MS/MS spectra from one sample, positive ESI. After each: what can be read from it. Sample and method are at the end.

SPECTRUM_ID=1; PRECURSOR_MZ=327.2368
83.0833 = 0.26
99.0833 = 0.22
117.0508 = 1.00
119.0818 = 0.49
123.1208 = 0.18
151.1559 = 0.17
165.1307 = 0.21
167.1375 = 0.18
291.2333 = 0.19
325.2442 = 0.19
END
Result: No confident match or formula. Elutes at 355 s.

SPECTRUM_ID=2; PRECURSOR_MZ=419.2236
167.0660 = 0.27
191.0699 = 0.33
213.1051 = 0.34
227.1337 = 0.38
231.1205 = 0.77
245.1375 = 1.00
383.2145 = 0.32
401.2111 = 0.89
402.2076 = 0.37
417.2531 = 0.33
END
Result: Tentative composition C20H35O9+. A better scan would help confirm this. Some main peaks are unassigned, so the spectrum may be mixed. Elutes at 245 s.

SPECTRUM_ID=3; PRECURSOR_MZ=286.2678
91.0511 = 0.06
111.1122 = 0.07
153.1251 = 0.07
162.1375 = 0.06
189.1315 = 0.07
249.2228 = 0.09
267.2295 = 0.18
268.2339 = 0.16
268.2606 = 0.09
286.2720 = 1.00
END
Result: Unassigned. Elutes at 376 s.

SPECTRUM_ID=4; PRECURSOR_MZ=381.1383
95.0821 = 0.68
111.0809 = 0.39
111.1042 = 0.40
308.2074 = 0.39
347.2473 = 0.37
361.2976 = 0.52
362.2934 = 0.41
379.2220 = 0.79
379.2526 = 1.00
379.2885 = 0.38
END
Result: No annotation. Elutes at 330 s.

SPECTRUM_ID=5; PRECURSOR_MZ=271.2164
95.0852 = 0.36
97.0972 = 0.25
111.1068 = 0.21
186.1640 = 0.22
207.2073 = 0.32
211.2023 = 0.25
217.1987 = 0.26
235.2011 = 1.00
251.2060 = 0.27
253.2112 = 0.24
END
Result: By mass alone: 95.0852 C7H11+. Elutes at 374 s.

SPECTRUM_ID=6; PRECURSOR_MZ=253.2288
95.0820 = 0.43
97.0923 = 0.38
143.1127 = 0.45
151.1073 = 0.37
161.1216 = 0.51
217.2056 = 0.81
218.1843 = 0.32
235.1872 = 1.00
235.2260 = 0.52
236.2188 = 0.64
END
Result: Unassigned. Elutes at 338 s.

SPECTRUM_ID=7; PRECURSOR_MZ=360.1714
105.0263 = 0.11
106.0409 = 0.03
163.0652 = 1.00 <C9H8FN2+>
164.0725 = 0.12 <C6H11FNO3+>
341.0740 = 0.03
343.1212 = 0.03
343.1622 = 0.03
END
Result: Ion C19H23FN3O3+, likely [M+H]+ of C19H22FN3O3; structure open. Elutes at 369 s.

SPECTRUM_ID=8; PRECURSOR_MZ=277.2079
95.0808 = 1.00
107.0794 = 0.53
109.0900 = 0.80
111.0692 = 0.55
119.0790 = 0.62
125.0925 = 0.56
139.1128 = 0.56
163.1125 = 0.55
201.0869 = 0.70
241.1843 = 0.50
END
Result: No confident match or formula. Elutes at 337 s.

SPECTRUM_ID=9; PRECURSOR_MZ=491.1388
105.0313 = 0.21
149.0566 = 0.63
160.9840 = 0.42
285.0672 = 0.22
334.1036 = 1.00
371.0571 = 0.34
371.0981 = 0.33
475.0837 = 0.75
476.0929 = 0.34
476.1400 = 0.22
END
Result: Unknown. Elutes at 327 s.

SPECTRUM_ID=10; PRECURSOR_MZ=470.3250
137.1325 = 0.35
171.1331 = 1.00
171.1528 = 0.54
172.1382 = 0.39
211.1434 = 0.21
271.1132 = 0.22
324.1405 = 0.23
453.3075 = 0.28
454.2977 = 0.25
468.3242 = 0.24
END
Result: By mass alone: 137.1325 C10H17+. Elutes at 299 s.

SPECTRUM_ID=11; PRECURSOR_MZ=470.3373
159.1195 = 0.07
167.1090 = 0.08
171.1354 = 1.00
172.1346 = 0.17
221.1477 = 0.08
249.1581 = 0.07 <C14H21N2O2+>
269.1742 = 0.10
283.2293 = 0.08
453.3102 = 0.29 <C28H41N2O3+ loss of NH3>
453.3515 = 0.08
END
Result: Tentative composition C28H44N3O3+. Elutes at 298 s.

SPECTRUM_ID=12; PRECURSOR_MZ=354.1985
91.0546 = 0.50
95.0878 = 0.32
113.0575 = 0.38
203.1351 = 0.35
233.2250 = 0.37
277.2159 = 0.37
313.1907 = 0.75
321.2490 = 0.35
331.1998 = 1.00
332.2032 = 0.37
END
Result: By mass alone: 91.0546 C7H7+. Elutes at 342 s.

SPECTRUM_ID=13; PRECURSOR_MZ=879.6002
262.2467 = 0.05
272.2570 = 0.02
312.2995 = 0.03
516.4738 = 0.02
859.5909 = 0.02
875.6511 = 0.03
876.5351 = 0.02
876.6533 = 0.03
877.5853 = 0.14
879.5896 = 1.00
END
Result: Mass differences fit HF to 859.5909. Elutes at 484 s.

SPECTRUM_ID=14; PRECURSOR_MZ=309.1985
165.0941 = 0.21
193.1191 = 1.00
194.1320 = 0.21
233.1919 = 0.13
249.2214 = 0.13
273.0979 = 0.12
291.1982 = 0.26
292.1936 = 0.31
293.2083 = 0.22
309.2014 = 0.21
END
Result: Not annotated. Elutes at 348 s.

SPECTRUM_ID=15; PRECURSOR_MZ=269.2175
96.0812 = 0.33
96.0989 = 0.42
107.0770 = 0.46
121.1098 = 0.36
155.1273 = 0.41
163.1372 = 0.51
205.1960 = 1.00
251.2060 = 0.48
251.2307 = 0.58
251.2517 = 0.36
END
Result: Mass differences fit H2O to 251.2060. Elutes at 362 s.

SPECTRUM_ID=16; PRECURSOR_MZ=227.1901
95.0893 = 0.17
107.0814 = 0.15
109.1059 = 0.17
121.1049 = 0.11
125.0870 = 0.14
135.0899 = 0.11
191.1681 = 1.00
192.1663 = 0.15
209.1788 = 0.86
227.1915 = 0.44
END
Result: Mass differences fit H2O to 209.1788, 2 H2O to 191.1681. Elutes at 392 s.

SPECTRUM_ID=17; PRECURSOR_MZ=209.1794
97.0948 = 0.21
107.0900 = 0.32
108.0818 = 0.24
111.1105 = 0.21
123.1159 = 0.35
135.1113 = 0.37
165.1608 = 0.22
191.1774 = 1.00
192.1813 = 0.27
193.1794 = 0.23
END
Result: No confident match or formula. Elutes at 392 s.

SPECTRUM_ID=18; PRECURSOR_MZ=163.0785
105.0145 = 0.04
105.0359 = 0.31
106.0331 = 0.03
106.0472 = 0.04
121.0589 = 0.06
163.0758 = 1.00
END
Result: Tentative formulas, best first: C7H15O2S+ (score 0.21, explains 41%). Elutes at 359 s.

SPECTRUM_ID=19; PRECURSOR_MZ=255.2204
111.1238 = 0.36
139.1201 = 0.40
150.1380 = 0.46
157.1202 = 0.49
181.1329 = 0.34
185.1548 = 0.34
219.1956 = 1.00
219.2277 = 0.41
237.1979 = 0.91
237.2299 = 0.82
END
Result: Unknown. Elutes at 350 s.

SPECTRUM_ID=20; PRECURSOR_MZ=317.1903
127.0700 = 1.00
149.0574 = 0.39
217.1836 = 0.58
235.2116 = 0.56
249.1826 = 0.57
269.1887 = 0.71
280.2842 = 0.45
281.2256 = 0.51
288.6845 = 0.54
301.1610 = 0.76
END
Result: Mass differences fit CH4S to 269.1887. Elutes at 375 s.

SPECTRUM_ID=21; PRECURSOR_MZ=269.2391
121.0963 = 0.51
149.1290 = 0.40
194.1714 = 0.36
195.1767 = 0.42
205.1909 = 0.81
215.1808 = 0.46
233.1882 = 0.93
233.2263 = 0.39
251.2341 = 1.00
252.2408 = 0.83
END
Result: Unassigned. Elutes at 364 s.

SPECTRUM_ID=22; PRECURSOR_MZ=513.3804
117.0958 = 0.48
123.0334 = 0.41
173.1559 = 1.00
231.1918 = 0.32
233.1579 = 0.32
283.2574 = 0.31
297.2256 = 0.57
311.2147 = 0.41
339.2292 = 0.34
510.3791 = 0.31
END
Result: No annotation. Elutes at 494 s.

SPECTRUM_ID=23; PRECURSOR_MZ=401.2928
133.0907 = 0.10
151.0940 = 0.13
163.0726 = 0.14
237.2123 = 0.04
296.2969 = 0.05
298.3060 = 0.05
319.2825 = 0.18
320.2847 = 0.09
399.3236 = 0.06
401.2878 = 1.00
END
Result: No annotation. Elutes at 359 s.

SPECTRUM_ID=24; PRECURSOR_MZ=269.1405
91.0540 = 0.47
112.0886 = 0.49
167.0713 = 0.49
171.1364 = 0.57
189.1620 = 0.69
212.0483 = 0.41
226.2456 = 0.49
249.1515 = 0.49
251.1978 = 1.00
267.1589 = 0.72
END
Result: By mass alone: 91.0540 C7H7+. Elutes at 294 s.

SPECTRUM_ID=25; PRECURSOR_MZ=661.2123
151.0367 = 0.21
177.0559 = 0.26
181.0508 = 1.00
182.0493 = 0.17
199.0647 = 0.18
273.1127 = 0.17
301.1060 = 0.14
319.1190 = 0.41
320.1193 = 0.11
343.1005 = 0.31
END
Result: Tentative composition C32H37O15+. Elutes at 193 s.

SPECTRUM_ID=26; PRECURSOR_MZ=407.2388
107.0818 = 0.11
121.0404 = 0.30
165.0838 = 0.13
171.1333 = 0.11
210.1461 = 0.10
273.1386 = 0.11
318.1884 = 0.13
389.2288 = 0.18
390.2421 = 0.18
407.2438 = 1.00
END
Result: Mass differences fit H2O to 389.2288. Elutes at 306 s.

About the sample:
Species: Homo sapiens
Instrument: maXis
Preparation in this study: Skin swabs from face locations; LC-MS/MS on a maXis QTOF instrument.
Treatment: Colgate facial cleanser
Material: facial skin swab
Time: day 1, 4 hours after first use
Project: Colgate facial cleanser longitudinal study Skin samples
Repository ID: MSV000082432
